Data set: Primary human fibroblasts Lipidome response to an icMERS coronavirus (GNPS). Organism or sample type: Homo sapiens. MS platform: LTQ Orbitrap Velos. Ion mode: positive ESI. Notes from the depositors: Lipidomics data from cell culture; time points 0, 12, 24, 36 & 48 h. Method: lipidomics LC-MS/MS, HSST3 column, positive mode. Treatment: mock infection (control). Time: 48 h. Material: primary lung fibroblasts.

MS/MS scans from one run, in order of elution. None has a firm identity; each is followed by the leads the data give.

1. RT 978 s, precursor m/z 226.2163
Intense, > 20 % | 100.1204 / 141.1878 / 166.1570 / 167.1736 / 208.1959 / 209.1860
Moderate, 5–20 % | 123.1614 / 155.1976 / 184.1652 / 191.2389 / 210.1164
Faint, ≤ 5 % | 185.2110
Ion formula probably C14H28NO+. This scan alone may not settle the call. Much of the strong signal is not assigned to this ion.

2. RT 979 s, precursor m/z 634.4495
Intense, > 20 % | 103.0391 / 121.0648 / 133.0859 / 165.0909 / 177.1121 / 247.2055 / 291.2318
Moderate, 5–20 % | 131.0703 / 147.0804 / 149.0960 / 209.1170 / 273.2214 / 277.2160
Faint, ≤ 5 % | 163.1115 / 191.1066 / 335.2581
[M+NH4]+ of C33H60O10; best candidate, uncertain: Nonoxynol-9, CCCCCCCCCc1ccc(OCCOCCOCCOCCOCCOCCOCCOCCOCCO)cc1. This scan alone may not settle the call.
Chance of each structure for C33H60O10 [M+NH4]+: Nonoxynol-9, CCCCCCCCCc1ccc(OCCOCCOCCOCCOCCOCCOCCOCCOCCO)cc1, p=60% | CCC(C)CC(C)(CC)c1ccc(OCCOCCOCCOCCOCCOCCOCCOCCOCCO)cc1, p=6% | CCC(C)CCC(CC)c1ccc(OCCOCCOCCOCCOCCOCCOCCOCCOCCO)cc1, p=5% | CCCCCCC(C)(C)c1ccc(OCCOCCOCCOCCOCCOCCOCCOCCOCCO)cc1, p=4% | not listed, p=25%

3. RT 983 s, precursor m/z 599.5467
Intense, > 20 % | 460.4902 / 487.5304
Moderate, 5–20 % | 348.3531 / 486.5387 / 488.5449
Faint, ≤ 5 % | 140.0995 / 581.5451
Ion formula probably C35H67N8+. This scan alone may not settle the call.

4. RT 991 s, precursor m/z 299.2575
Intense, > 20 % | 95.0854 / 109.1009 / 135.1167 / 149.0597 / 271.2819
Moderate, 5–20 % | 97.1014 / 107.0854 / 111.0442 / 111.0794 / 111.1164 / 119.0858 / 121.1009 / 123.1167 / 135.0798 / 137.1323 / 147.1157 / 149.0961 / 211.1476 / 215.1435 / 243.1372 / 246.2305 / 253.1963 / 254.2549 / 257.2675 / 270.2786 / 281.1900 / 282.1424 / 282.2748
Ion formula probably C18H35O3+. This ion alone may not settle the call.

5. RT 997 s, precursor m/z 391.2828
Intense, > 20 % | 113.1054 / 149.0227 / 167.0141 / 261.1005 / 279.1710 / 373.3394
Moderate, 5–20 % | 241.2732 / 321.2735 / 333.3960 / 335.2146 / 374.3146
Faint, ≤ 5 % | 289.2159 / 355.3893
Ion formula probably C24H39O4+. This scan alone may not settle the call. Much of the strong signal is not assigned to this ion.

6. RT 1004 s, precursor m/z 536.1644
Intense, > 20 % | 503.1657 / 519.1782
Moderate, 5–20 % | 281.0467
Reads as siloxane background ion. This scan alone may not settle the call.

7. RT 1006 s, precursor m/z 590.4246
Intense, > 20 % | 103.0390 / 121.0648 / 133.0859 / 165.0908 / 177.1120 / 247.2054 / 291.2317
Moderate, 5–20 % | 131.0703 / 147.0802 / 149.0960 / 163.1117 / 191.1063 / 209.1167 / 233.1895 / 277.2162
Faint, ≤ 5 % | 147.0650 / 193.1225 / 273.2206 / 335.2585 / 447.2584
Tentatively CCCCCCCCCc1ccc(OCCOCCOCCOCCOCCOCCOCCOCCO)cc1 or a related isomer (C31H56O9, [M+NH4]+).
Chance of each structure for C31H56O9 [M+NH4]+: CCCCCCCCCc1ccc(OCCOCCOCCOCCOCCOCCOCCOCCO)cc1, p=17% | CCCCCCC(C)(C)c1ccc(OCCOCCOCCOCCOCCOCCOCCOCCO)cc1, p=11% | not listed, p=72%

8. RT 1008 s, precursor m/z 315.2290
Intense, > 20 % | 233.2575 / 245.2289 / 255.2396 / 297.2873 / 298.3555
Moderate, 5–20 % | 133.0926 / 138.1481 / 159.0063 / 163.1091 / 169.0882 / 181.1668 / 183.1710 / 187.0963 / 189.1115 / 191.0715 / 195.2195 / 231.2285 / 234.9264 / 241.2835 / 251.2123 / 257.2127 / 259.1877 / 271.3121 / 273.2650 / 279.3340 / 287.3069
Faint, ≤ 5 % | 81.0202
The ion is C19H32NaO2+. This ion alone may not settle the call.

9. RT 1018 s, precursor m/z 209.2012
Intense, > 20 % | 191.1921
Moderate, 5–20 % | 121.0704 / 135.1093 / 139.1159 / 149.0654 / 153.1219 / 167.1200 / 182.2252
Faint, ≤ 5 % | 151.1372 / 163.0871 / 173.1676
Ion formula probably C13H25N2+. This scan alone may not settle the call.

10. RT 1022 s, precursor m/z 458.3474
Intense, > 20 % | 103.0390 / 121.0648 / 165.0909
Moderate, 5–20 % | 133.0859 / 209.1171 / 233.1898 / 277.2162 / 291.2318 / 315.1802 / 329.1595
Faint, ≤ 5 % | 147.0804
Assigned ions: 315.1802 C16H27O6+, 233.1898 C16H25O+, 209.1171 C12H17O3+, 165.0909 C10H13O2+, 121.0648 C8H9O+, 103.0390 C4H7O3+. Tentatively CCCCCCC(C)(C)c1ccc(OCCOCCOCCOCCOCCO)cc1 or a related isomer (C25H44O6, [M+NH4]+).
Chance of each structure for C25H44O6 [M+NH4]+: CCCCCCC(C)(C)c1ccc(OCCOCCOCCOCCOCCO)cc1, p=26% | CCCCCCCCCc1ccc(OCCOCCOCCOCCOCCO)cc1, p=16% | not listed, p=58%

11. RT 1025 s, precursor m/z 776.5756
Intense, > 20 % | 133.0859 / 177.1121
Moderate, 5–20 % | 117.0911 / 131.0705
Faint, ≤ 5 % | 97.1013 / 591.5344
Tentatively CCCCCCCCCCCCOCCOCCOCCOCCOCCOCCOCCOCCOCCOCCOCCOCCOCCO or a related isomer (C38H78O14, [M+NH4]+).
Chance of each structure for C38H78O14 [M+NH4]+: CCCCCCCCCCCCOCCOCCOCCOCCOCCOCCOCCOCCOCCOCCOCCOCCOCCO, p=40% | not listed, p=60%

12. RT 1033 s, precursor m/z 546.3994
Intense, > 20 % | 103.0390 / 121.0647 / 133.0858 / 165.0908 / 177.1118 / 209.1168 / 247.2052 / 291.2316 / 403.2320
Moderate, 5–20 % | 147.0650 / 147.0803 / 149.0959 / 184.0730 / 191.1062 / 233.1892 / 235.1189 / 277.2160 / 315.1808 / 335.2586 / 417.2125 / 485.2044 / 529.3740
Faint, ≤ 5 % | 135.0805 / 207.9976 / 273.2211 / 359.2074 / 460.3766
Neutral losses: NH3 to 529.3740. C29H56NO8+; most likely C29H52O8 as [M+NH4]+. No structure assigned. This scan alone may not settle the call.
Chance of each structure for C29H52O8 [M+NH4]+: CCCCCCCCCc1ccc(OCCOCCOCCOCCOCCOCCOCCO)cc1, p=19% | CCCCCCC(C)(C)c1ccc(OCCOCCOCCOCCOCCOCCOCCO)cc1, p=15% | not listed, p=66%

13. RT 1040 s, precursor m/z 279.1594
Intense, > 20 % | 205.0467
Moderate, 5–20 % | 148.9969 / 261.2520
The ion is C16H23O4+. This scan alone may not settle the call. Much of the strong signal is not assigned to this ion.

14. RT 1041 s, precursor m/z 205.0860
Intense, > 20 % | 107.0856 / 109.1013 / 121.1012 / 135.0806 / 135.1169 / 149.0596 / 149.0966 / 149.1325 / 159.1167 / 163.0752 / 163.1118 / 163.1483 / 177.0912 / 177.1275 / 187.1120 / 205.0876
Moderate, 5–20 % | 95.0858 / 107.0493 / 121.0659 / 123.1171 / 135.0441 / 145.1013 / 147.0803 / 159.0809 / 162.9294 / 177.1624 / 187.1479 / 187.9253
Neutral losses: CO to 177.0912, C2H2O to 163.0752, CH2O2 to 159.0809. The ion is C12H13O3+.

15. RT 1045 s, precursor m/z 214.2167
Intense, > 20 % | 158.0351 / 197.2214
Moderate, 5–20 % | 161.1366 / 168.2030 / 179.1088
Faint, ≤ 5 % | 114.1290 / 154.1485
Ion formula probably C13H28NO+. This scan alone may not settle the call. Much of the strong signal is not assigned to this ion.
